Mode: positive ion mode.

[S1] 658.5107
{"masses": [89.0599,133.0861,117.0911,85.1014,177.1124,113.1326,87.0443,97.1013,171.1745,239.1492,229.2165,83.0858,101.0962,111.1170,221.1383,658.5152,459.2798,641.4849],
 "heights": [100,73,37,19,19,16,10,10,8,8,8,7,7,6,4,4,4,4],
 "ion": ["C4H9O2+","","C6H13O2+","C6H13+","C8H17O4+","C8H17+","C4H7O2+","C7H13+","C11H23O+","C10H23O6+","C14H29O2+","C6H11+","C6H13O+","C8H15+","C10H21O5+","C33H72NO11+ (precursor)","",""]}
Call: [M+NH4]+ of C33H68O11; a weak lead is C13-Alcohol-10-ethoxylate, CCCCCCCCCCCCCOCCOCCOCCOCCOCCOCCOCCOCCOCCOCCO or something close to it. Retention 654 s.

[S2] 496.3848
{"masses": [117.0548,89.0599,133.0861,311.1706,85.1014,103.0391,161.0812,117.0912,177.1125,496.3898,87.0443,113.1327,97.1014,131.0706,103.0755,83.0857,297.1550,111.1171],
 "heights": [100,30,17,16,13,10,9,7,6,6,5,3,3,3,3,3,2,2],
 "ion": ["C5H9O3+","C4H9O2+","","C13H27O8+","C6H13+","C4H7O3+","C7H13O4+","C6H13O2+","C8H17O4+","C25H54NO8+ (precursor)","C4H7O2+","","","","","","",""]}
Call: Likely CCCCCCCCCCCCOCCOCCOCCOCCOCCOCC(=O)OC or a close isomer (C25H50O8, [M+NH4]+). Retention 657 s.
Chance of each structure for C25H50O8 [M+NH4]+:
CCCCCCCCCCCCOCCOCCOCCOCCOCCOCC(=O)OC, p=73%
none of these, p=27%

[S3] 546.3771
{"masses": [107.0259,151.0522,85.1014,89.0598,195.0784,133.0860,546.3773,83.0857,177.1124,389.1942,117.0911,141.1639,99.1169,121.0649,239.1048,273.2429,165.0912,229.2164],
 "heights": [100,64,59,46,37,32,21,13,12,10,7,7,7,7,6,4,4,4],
 "ion": ["C4H8ClO+","C6H12ClO2+","C6H13+","C4H9O2+","C8H16ClO3+","","C26H57ClNO8+ (precursor)","C6H11+","C8H17O4+","C16H34ClO8+","C6H13O2+","C10H21+","C7H15+","C8H9O+","C10H20ClO4+","C16H33O3+","",""]}
Call: Ion C26H57ClNO8+, likely [M+NH4]+ of C26H53ClO8; structure open. Class: Organooxygen compounds. Retention 646 s.
Chance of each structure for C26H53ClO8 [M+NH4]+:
CCCCCCCCCCOCCOCCOCCOCCOCCOCCOCCOCCCl, p=50%
none of these, p=50%

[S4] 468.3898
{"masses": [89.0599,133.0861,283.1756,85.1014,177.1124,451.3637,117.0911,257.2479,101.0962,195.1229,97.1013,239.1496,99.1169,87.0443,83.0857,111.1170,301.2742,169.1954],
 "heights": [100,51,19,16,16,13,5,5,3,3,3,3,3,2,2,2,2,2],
 "ion": ["","","C12H27O7+","C6H13+","","C24H51O7+ loss of NH3","C6H13O2+","C16H33O2+","","","","","","","","","",""]}
Call: Ion C24H54NO7+, likely [M+NH4]+ of C24H50O7; structure open. Class: Organooxygen compounds. Retention 653 s.
Chance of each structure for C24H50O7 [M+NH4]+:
Hexaethylene glycol monododecyl ether, CCCCCCCCCCCCOCCOCCOCCOCCOCCOCCO, p=38%
CCCCCCCCCCC(C)OCCOCCOCCOCCOCCOCCO (in silico), p=5%
none of these, p=57%

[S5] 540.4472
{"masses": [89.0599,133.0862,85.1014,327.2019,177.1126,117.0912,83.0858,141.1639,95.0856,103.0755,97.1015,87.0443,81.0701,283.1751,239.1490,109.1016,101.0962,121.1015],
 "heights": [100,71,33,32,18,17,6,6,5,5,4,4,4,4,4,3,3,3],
 "ion": ["","","C6H13+","C14H31O8+","","C6H13O2+","C6H11+","C10H21+","C7H11+","C5H11O2+","C7H13+","C4H7O2+","","","","","",""]}
Call: [M+NH4]+ of C28H58O8; a weak lead is CCCCCCCCCCCCCCOCCOCCOCCOCCOCCOCCOCCO or something close to it. Retention 674 s.
Chance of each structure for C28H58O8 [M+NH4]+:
CCCCCCCCCCCCCCOCCOCCOCCOCCOCCOCCOCCO, p=48%
none of these, p=52%

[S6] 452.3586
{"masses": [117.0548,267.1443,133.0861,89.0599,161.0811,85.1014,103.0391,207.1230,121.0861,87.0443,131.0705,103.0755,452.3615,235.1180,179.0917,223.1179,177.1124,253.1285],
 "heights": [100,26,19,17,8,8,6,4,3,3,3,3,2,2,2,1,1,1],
 "ion": ["C5H9O3+","C11H23O7+","","C4H9O2+","C7H13O4+","C6H13+","C4H7O3+","C9H19O5+","","","","","C23H50NO7+ (precursor)","","","","",""]}
Call: [M+NH4]+ of C23H46O7; a weak lead is CCCCCCCCCCCCOCCOCCOCCOCCOCC(=O)OC or something close to it. Class: Carboxylic acids and derivatives. Retention 658 s.
Chance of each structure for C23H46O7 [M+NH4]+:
CCCCCCCCCCCCOCCOCCOCCOCCOCC(=O)OC, p=61%
CCCCCCCCCCCCOCCOCCOCCOCCOCCC(=O)O, p=4%
none of these, p=35%

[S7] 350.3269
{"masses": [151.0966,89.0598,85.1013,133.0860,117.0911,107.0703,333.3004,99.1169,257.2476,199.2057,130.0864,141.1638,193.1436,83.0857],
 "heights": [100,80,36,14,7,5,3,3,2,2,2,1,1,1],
 "ion": ["C6H15O4+","","C6H13+","","C6H13O2+","C4H11O3+","","","","","","","",""]}
Call: [M+NH4]+ of C19H40O4; a weak lead is 2-[2-(2-tridecoxyethoxy)ethoxy]ethanol, CCCCCCCCCCCCCOCCOCCOCCO or something close to it. Retention 666 s.
Chance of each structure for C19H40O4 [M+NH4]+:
2-[2-(2-tridecoxyethoxy)ethoxy]ethanol, CCCCCCCCCCCCCOCCOCCOCCO, p=56%
none of these, p=44%

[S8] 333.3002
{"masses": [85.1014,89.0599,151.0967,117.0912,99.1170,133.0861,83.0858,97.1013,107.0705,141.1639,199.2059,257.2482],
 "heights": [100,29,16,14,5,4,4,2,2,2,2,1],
 "ion": ["C6H13+","","C6H15O4+","C6H13O2+","C7H15+","","","","","","",""]}
Call: [M+H]+ of C19H40O4; a weak lead is 2-[2-(2-tridecoxyethoxy)ethoxy]ethanol, CCCCCCCCCCCCCOCCOCCOCCO or something close to it. Retention 667 s.
Chance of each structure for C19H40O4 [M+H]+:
1-[1-(1-decoxypropan-2-yloxy)propan-2-yloxy]propan-2-ol, CCCCCCCCCCOCC(C)OCC(C)OCC(C)O, p=26%
2-[2-(2-tridecoxyethoxy)ethoxy]ethanol, CCCCCCCCCCCCCOCCOCCOCCO, p=11%
CC(CO)OCC(C)OCC(C)OC(C)(C)C(C)CC(C)(C)C, p=3%
none of these, p=60%

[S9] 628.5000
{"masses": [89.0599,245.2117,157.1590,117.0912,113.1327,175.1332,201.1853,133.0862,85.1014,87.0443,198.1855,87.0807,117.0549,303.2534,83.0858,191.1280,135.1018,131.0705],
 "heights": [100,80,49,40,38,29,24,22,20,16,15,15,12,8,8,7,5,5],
 "ion": ["C4H9O2+","C14H29O3+","C10H21O+","C6H13O2+","C8H17+","C9H19O3+","C12H25O2+","","C6H13+","C4H7O2+","C12H24NO+","C5H11O+","C5H9O3+","C17H35O4+","C6H11+","C9H19O4+","C6H15O3+","C6H11O3+"]}
Call: [M+NH4]+ of C32H66O10; a weak lead is CCCCCCCCCCCCOCCCCOCCOCCOCCOCCOCCOCCOCCOCCO or something close to it. Retention 657 s.

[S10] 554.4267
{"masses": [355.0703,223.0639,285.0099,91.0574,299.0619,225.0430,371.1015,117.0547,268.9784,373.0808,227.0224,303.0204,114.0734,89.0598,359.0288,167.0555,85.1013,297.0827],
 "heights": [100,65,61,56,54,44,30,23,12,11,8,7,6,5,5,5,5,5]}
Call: Reads as siloxane background ion. Retention 671 s.

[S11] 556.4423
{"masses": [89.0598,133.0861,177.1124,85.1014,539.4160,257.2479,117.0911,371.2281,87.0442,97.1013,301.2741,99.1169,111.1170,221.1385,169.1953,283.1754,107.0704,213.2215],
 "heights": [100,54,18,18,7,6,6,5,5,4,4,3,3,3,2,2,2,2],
 "ion": ["C4H9O2+","","C8H17O4+","C6H13+","C28H59O9+ loss of NH3","C16H33O2+","C6H13O2+","C16H35O9+","C4H7O2+","C7H13+","","","","","","","",""]}
Call: [M+NH4]+ of C28H58O9; a weak lead is Octaethylene glycol monododecyl ether, CCCCCCCCCCCCOCCOCCOCCOCCOCCOCCOCCOCCO or something close to it. Retention 651 s.
Chance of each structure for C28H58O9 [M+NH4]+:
Octaethylene glycol monododecyl ether, CCCCCCCCCCCCOCCOCCOCCOCCOCCOCCOCCOCCO, p=58%
none of these, p=42%

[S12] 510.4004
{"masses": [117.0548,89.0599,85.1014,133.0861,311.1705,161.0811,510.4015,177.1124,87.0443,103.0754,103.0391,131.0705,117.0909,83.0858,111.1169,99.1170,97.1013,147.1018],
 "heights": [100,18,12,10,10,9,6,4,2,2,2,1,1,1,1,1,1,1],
 "ion": ["C5H9O3+","C4H9O2+","C6H13+","","C13H27O8+","C7H13O4+","C26H56NO8+ (precursor)","C8H17O4+","","","","","","","","","",""]}
Call: [M+NH4]+ of C26H52O8; a weak lead is CCCCCCCCCCCCCOCCOCCOCCOCCOCCOCC(=O)OC or something close to it. Retention 671 s.
Chance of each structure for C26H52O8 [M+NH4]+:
CCCCCCCCCCCCCOCCOCCOCCOCCOCCOCC(=O)OC, p=52%
none of these, p=48%

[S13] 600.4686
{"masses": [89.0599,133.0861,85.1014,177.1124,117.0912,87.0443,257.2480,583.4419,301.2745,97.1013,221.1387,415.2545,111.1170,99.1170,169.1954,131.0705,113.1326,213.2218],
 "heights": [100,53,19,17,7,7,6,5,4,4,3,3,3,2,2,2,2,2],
 "ion": ["C4H9O2+","","C6H13+","C8H17O4+","C6H13O2+","C4H7O2+","C16H33O2+","C30H63O10+ loss of NH3","","","","","","","","","",""]}
Call: [M+NH4]+ of C30H62O10; a weak lead is CCCCCCCCCCOCC(C)OCC(C)OCCOCCOCCOCCOCCOCCOCCO or something close to it. Class: Organooxygen compounds. Retention 650 s.
Chance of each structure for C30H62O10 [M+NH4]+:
CCCCCCCCCCOCC(C)OCC(C)OCCOCCOCCOCCOCCOCCOCCO, p=50%
Polidocanol, CCCCCCCCCCCCOCCOCCOCCOCCOCCOCCOCCOCCOCCO, p=3%
none of these, p=47%

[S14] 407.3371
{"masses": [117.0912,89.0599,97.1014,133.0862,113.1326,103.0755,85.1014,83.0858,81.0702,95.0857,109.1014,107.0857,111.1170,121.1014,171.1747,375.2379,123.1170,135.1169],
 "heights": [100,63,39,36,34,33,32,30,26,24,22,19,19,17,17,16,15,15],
 "ion": ["C6H13O2+","","C7H13+","","C8H17+","C5H11O2+","C6H13+","C6H11+","C6H9+","C7H11+","C8H13+","C8H11+","C8H15+","C9H13+","C11H23O+","","C9H15+","C10H15+"]}
Call: Ion C22H47O6+, likely [M+H]+ of C22H46O6; structure open. Retention 650 s.

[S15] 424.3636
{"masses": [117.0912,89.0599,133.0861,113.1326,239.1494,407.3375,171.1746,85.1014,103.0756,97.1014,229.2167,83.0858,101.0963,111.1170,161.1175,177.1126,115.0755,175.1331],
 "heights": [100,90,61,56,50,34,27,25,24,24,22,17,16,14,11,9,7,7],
 "ion": ["C6H13O2+","","","C8H17+","C10H23O6+","C22H47O6+ loss of NH3","C11H23O+","C6H13+","C5H11O2+","C7H13+","C14H29O2+","C6H11+","C6H13O+","C8H15+","C8H17O3+","","C6H11O2+","C9H19O3+"]}
Call: Likely Laureth-5, CCCCCCCCCCCCOCCOCCOCCOCCOCCO or a close isomer (C22H46O6, [M+NH4]+). Retention 649 s.
Chance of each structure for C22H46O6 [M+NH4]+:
Laureth-5, CCCCCCCCCCCCOCCOCCOCCOCCOCCO, p=25%
none of these, p=75%

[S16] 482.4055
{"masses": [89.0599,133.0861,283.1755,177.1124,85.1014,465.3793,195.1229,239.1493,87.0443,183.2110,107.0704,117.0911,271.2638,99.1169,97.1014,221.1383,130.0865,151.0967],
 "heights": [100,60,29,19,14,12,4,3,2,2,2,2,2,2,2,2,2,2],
 "ion": ["","","C12H27O7+","","C6H13+","C25H53O7+ loss of NH3","C8H19O5+","","","","","","","","","","",""]}
Call: Ion C25H56NO7+, likely [M+NH4]+ of C25H52O7; structure open. Retention 667 s.
Chance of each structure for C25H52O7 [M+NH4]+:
CCCCCCCCCCCCCOCCOCCOCCOCCOCCOCCO, p=27%
CCCCCCCCCCCC(C)OCCOCCOCCOCCOCCOCCO (in silico), p=8%
none of these, p=65%

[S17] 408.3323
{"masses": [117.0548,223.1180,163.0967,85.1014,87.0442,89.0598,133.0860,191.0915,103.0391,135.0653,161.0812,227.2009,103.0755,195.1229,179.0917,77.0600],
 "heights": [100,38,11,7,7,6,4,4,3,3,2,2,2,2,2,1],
 "ion": ["C5H9O3+","C9H19O6+","C7H15O4+","C6H13+","C4H7O2+","","","","","","","","","","",""]}
Call: Likely methyl 2-[2-[2-(2-dodecoxyethoxy)ethoxy]ethoxy]acetate, CCCCCCCCCCCCOCCOCCOCCOCC(=O)OC or a close isomer (C21H42O6, [M+NH4]+). Class: Carboxylic acids and derivatives. Retention 660 s.
Chance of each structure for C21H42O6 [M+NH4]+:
methyl 2-[2-[2-(2-dodecoxyethoxy)ethoxy]ethoxy]acetate, CCCCCCCCCCCCOCCOCCOCCOCC(=O)OC, p=73%
none of these, p=27%

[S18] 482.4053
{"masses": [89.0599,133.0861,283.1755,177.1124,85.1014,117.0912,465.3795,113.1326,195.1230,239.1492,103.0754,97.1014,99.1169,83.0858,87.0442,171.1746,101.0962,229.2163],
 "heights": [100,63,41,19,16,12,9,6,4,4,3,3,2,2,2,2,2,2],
 "ion": ["","","C12H27O7+","","C6H13+","C6H13O2+","C25H53O7+ loss of NH3","C8H17+","C8H19O5+","","","","","","","","",""]}
Call: Ion C25H56NO7+, likely [M+NH4]+ of C25H52O7; structure open. Class: Organooxygen compounds. Retention 662 s.
Chance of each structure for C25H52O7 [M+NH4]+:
CCCCCCCCCCCCCOCCOCCOCCOCCOCCOCCO, p=27%
CCCCCCCCCCCC(C)OCCOCCOCCOCCOCCOCCO (in silico), p=8%
none of these, p=65%

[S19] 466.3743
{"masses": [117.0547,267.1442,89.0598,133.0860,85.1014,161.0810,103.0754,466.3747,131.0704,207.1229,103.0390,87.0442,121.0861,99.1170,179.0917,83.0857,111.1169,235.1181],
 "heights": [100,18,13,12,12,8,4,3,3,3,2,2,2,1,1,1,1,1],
 "ion": ["C5H9O3+","C11H23O7+","","","C6H13+","C7H13O4+","C5H11O2+","C24H52NO7+ (precursor)","","","","","","","","","",""]}
Call: [M+NH4]+ of C24H48O7; a weak lead is CCCCCCCCCCCCCOCCOCCOCCOCCOCC(=O)OC or something close to it. Class: Carboxylic acids and derivatives. Retention 672 s.
Chance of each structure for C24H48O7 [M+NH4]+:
CCCCCCCCCCCCCOCCOCCOCCOCCOCC(=O)OC, p=62%
none of these, p=38%

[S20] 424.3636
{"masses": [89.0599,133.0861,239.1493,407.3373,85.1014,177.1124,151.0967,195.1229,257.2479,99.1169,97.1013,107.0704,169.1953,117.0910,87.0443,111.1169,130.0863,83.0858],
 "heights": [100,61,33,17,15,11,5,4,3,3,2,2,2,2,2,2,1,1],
 "ion": ["","","C10H23O6+","C22H47O6+ loss of NH3","C6H13+","","C6H15O4+","C8H19O5+","","","","","","","","","",""]}
Call: Likely Laureth-5, CCCCCCCCCCCCOCCOCCOCCOCCOCCO or a close isomer (C22H46O6, [M+NH4]+). Retention 655 s.
Chance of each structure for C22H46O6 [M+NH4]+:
Laureth-5, CCCCCCCCCCCCOCCOCCOCCOCCOCCO, p=82%
none of these, p=18%

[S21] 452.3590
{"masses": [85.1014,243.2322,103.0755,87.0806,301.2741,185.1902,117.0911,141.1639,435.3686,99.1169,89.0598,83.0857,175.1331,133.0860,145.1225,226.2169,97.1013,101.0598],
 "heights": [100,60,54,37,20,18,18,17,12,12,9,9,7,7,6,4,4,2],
 "ion": ["C6H13+","C15H31O2+","C5H11O2+","C5H11O+","C18H37O3+","C12H25O+","C6H13O2+","C10H21+","","C7H15+","C4H9O2+","C6H11+","C9H19O3+","","C8H17O2+","","",""]}
Call: Ion C23H50NO7+, likely [M+NH4]+ of C23H46O7; structure open. This scan alone may not settle the call. Retention 672 s.
Chance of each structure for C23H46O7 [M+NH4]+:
C=CCCCCCCCCCOCCOCCOCCOCCOCCOCCO, p=7%
CCCCCCCCCCCCOCCOCCOCCOCCOCCOC=O (in silico), p=7%
none of these, p=86%

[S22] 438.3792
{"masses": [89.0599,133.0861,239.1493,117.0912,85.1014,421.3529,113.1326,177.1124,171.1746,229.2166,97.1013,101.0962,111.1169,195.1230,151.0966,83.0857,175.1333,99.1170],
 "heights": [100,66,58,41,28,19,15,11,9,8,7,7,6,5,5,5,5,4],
 "ion": ["","","C10H23O6+","C6H13O2+","C6H13+","C23H49O6+ loss of NH3","C8H17+","","C11H23O+","C14H29O2+","C7H13+","C6H13O+","C8H15+","C8H19O5+","C6H15O4+","C6H11+","C9H19O3+",""]}
Call: [M+NH4]+ of C23H48O6; a weak lead is 2-[2-[2-[2-(2-tridecoxyethoxy)ethoxy]ethoxy]ethoxy]ethanol, CCCCCCCCCCCCCOCCOCCOCCOCCOCCO or something close to it. Retention 664 s.
Chance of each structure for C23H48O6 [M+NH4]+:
2-[2-[2-[2-(2-tridecoxyethoxy)ethoxy]ethoxy]ethoxy]ethanol, CCCCCCCCCCCCCOCCOCCOCCOCCOCCO, p=29%
none of these, p=71%

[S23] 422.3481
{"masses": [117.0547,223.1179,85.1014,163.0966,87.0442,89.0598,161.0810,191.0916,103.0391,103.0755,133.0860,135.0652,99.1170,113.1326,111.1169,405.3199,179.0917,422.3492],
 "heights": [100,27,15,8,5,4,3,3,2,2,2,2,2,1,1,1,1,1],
 "ion": ["C5H9O3+","C9H19O6+","C6H13+","C7H15O4+","C4H7O2+","","","","","","","","","","","","","C22H48NO6+ (precursor)"]}
Call: [M+NH4]+ of C22H44O6; a weak lead is methyl 2-[2-[2-(2-tridecoxyethoxy)ethoxy]ethoxy]acetate, CCCCCCCCCCCCCOCCOCCOCCOCC(=O)OC or something close to it. Retention 670 s.
Chance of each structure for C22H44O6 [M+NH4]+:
methyl 2-[2-[2-(2-tridecoxyethoxy)ethoxy]ethoxy]acetate, CCCCCCCCCCCCCOCCOCCOCCOCC(=O)OC, p=62%
none of these, p=38%

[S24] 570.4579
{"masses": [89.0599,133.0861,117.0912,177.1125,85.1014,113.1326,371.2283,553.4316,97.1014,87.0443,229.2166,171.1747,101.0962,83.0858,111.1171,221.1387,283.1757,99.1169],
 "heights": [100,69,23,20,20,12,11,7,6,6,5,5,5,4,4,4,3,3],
 "ion": ["C4H9O2+","","C6H13O2+","C8H17O4+","C6H13+","C8H17+","C16H35O9+","C29H61O9+ loss of NH3","C7H13+","C4H7O2+","C14H29O2+","C11H23O+","C6H13O+","C6H11+","C8H15+","","",""]}
Call: Ion C29H64NO9+, likely [M+NH4]+ of C29H60O9; structure open. Retention 656 s.
Chance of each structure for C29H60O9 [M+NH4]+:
CCCCCCCCCCCCCOCCOCCOCCOCCOCCOCCOCCOCCO, p=24%
CCCCCCCCCCCCOCCOCCOCCOCCOCCOCCOCCOCCOC, p=4%
CC(C)CCCCCCCCCCOCCOCCOCCOCCOCCOCCOCCOCCO, p=3%
none of these, p=69%

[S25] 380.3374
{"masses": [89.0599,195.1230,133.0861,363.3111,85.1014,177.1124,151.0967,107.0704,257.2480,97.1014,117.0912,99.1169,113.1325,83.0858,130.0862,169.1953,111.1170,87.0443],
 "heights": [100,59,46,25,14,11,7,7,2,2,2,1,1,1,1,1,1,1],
 "ion": ["","C8H19O5+","","C20H43O5+ loss of NH3","C6H13+","","C6H15O4+","C4H11O3+","","","","","","","","","",""]}
Call: Likely 3,6,9,12-Tetraoxatetracosan-1-ol, CCCCCCCCCCCCOCCOCCOCCOCCO or a close isomer (C20H42O5, [M+NH4]+). Retention 655 s.
Chance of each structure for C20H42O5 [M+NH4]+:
3,6,9,12-Tetraoxatetracosan-1-ol, CCCCCCCCCCCCOCCOCCOCCOCCO, p=83%
2-[2-[2-[2-(3-methylundecoxy)ethoxy]ethoxy]ethoxy]ethanol, CCCCCCCCC(C)CCOCCOCCOCCOCCO, p=6%
none of these, p=11%

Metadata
Source given for the study: environmental samples
Instrument: Q Exactive
Material: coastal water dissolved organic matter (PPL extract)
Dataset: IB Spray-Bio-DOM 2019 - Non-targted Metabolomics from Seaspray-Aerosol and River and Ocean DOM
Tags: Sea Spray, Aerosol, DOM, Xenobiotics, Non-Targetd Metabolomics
